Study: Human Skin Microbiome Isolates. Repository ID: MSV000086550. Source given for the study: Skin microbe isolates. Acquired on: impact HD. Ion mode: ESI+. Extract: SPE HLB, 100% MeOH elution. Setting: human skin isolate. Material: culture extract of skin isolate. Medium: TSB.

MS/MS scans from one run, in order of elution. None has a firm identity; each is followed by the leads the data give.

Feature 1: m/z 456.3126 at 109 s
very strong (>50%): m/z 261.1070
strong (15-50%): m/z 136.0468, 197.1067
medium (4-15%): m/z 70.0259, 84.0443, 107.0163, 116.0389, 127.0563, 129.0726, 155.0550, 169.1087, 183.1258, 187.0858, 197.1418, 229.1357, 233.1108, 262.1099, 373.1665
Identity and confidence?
Fragments with one fitting formula: 169.1087 C7H13N4O+, 84.0443 C4H6NO+.

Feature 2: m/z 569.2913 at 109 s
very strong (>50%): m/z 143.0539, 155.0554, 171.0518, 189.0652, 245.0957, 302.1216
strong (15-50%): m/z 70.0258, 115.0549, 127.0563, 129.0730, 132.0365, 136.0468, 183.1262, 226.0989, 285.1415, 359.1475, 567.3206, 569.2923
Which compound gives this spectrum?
Unknown.

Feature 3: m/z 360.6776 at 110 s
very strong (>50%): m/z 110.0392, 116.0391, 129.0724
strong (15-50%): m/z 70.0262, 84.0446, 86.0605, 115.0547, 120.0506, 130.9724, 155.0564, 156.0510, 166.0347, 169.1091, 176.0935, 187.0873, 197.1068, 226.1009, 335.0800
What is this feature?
Fragments with one fitting formula: 115.0547 C9H7+, 86.0605 C4H8NO+, 84.0446 C4H6NO+. Commonly read as 84.0446 (glutamate or glutamine fragment), though other structures fit.

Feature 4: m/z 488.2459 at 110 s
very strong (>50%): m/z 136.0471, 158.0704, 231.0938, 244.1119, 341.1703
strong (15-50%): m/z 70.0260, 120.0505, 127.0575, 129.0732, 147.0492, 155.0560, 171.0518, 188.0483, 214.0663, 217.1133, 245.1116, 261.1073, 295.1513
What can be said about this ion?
No annotation.

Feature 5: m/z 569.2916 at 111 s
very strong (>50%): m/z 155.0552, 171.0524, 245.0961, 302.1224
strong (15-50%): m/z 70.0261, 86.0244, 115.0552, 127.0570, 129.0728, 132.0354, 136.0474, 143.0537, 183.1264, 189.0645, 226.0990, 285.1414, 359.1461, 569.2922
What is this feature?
No annotation.

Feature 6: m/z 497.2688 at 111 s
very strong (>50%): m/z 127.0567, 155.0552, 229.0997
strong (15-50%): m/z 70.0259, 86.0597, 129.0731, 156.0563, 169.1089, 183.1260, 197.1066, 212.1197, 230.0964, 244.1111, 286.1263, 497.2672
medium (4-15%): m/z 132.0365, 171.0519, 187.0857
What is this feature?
Fragments with one fitting formula: 86.0597 C4H8NO+.

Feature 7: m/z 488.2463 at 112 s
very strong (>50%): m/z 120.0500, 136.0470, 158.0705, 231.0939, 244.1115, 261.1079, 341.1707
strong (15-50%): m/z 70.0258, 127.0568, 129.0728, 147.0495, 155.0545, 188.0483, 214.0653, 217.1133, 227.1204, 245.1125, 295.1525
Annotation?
Unassigned.

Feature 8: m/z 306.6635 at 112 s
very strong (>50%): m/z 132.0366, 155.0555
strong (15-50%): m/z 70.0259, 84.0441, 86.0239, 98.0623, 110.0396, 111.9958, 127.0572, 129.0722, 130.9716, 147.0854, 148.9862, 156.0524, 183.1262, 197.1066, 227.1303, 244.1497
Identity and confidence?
Fragments with one fitting formula: 86.0239 C3H4NO2+, 84.0441 C4H6NO+. Commonly read as 84.0441 (glutamate or glutamine fragment), though other structures fit.

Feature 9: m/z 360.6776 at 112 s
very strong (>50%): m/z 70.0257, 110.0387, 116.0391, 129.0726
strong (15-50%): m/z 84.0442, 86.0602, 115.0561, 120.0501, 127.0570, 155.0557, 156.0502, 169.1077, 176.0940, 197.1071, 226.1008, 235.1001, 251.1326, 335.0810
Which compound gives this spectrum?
Fragments with one fitting formula: 86.0602 C4H8NO+, 84.0442 C4H6NO+. Commonly read as 84.0442 (glutamate or glutamine fragment), though other structures fit.

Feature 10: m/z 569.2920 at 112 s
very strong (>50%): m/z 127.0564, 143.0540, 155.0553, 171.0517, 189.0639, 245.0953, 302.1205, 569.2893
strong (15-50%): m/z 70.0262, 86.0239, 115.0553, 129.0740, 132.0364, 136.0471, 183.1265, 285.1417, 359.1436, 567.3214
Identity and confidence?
Fragments with one fitting formula: 86.0239 C3H4NO2+.

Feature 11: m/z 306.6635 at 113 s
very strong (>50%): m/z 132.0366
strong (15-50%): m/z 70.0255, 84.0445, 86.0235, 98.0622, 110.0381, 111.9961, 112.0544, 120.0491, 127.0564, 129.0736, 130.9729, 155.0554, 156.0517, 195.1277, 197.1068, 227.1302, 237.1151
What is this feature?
Fragments with one fitting formula: 86.0235 C3H4NO2+, 84.0445 C4H6NO+. Commonly read as 84.0445 (glutamate or glutamine fragment), though other structures fit.

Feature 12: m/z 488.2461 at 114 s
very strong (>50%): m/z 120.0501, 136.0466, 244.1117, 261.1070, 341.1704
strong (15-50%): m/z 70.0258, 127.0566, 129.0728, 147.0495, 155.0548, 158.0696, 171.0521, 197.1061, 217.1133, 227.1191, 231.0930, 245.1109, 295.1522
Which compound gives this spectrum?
No annotation.

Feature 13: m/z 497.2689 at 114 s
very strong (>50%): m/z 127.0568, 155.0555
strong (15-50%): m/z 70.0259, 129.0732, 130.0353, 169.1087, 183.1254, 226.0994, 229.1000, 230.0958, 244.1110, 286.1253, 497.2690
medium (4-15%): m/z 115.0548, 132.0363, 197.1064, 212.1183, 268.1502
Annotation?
Fragments with one fitting formula: 169.1087 C7H13N4O+.

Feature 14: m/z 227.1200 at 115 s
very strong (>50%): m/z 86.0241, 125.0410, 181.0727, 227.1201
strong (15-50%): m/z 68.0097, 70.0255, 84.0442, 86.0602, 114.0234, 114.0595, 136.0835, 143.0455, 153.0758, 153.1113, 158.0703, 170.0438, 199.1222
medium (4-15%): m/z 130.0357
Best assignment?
Fragments with one fitting formula: 86.0602 C4H8NO+, 84.0442 C4H6NO+. Commonly read as 84.0442 (glutamate or glutamine fragment), though other structures fit.

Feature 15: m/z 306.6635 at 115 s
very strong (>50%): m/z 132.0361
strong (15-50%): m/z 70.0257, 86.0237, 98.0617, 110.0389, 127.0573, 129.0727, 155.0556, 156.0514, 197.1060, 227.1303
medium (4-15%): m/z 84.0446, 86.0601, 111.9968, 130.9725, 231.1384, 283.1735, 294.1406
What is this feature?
Fragments with one fitting formula: 86.0601 C4H8NO+, 86.0237 C3H4NO2+, 84.0446 C4H6NO+.

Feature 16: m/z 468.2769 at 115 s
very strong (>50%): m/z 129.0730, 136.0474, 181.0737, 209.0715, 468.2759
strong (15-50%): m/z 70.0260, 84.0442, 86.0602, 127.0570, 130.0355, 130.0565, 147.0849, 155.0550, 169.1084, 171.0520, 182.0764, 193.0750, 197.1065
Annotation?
Fragments with one fitting formula: 169.1084 C7H13N4O+, 86.0602 C4H8NO+, 84.0442 C4H6NO+. Commonly read as 84.0442 (glutamate or glutamine fragment), though other structures fit.

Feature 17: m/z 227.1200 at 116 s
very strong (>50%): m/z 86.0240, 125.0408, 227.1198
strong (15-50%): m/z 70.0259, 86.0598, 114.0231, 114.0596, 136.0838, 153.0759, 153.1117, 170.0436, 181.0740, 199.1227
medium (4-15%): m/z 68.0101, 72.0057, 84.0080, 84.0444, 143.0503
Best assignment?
Fragments with one fitting formula: 86.0598 C4H8NO+, 84.0444 C4H6NO+.

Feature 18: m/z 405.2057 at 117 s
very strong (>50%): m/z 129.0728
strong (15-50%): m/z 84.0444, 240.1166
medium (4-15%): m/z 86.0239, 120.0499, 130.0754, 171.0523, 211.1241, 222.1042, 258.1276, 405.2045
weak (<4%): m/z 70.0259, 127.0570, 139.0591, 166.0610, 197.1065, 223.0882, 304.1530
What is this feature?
Likely magnesium adduct ion: MgC14H34N2O8Na+.

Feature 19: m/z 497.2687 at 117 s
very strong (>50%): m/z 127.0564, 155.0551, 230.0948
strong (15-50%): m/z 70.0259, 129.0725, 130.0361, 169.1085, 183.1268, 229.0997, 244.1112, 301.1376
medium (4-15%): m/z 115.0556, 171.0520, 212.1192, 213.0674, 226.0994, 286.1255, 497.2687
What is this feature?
Fragments with one fitting formula: 169.1085 C7H13N4O+.

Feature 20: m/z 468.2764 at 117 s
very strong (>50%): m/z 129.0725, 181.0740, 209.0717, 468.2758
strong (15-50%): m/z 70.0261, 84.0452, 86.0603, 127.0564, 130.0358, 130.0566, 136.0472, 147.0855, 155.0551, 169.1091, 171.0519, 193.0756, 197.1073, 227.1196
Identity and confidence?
Fragments with one fitting formula: 86.0603 C4H8NO+.

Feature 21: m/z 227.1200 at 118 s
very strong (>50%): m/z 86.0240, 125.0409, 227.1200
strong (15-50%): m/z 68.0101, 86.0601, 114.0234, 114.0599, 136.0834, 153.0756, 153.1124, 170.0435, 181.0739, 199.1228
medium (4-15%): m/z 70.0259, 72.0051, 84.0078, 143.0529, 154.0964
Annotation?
Fragments with one fitting formula: 86.0601 C4H8NO+.

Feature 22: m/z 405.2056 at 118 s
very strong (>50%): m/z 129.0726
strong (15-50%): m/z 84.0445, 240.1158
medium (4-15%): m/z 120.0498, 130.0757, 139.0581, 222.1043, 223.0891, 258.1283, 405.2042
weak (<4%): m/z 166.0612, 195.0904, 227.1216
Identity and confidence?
Likely magnesium adduct ion: MgC14H34N2O8Na+.

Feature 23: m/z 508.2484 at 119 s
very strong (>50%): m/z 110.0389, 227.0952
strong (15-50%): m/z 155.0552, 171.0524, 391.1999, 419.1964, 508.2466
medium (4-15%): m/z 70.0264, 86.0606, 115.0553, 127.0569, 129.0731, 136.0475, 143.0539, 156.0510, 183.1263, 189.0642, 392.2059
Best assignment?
Fragments with one fitting formula: 86.0606 C4H8NO+.

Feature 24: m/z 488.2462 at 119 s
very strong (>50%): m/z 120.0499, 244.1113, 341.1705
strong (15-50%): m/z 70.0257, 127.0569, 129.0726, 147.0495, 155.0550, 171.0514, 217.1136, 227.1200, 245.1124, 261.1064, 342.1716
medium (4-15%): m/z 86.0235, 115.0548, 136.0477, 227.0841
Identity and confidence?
Fragments with one fitting formula: 86.0235 C3H4NO2+.

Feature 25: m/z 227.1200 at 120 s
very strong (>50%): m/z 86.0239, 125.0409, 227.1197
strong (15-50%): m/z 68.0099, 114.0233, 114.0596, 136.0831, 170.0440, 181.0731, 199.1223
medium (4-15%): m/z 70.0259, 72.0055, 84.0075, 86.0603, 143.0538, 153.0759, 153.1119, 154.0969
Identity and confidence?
Fragments with one fitting formula: 86.0603 C4H8NO+.
